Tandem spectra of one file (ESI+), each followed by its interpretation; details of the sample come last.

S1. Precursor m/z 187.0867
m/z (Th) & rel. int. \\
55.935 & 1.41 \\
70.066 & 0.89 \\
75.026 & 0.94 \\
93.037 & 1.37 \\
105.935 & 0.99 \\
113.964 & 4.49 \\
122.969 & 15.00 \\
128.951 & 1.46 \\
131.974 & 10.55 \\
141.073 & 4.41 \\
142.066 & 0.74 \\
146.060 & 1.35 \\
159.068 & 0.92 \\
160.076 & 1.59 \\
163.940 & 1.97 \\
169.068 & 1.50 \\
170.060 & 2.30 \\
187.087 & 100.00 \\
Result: Ion formula probably C11H11N2O+. Another ion of the same compound would help confirm this. tR 410 s.

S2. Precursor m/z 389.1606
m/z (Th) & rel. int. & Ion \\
160.076 & 58.54 & C10H10NO+ \\
187.087 & 3.33 & C11H11N2O+ \\
203.082 & 2.50 & C11H11N2O2+ \\
230.093 & 38.40 & C12H12N3O2+ \\
389.161 & 100.00 & precursor \\
Result: Ion C22H21N4O3+, likely [M+H]+ of C22H20N4O3; structure open. (p = 0.74). tR 412 s.
Chance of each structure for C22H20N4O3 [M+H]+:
  Cn1c(=O)c(C2CC(=O)Nc3cc(N4CCNC4=O)ccc32)cc2ccccc21 (0.23)
  C=CC(=O)Nc1ccc2c(c1)C(=O)N1CCc3c([nH]c4ccc(O)cc34)C1N2C (0.04)
  Cc1nonc1CC(=O)N1CCC2(C(=O)Nc3ccccc32)C1c1ccccc1 (0.03)
  something else (0.70)

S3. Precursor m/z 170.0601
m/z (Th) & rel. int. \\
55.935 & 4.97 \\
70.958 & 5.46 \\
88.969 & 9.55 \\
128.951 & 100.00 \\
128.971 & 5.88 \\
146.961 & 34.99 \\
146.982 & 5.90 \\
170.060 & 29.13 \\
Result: Ion formula C11H8NO+; adduct and structure open. Much of the strong signal is not assigned to this ion. tR 413 s.

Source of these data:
Species: Caenorhabditis elegans
Instrument: Q Exactive HF
Method: positive mode, MS2 top10
Genotype: wild type
Material: worm body (endo-metabolome)
Strain: N2 (wild type)
Dataset: Serotonin biosynthesis and metabolism in C. elegans
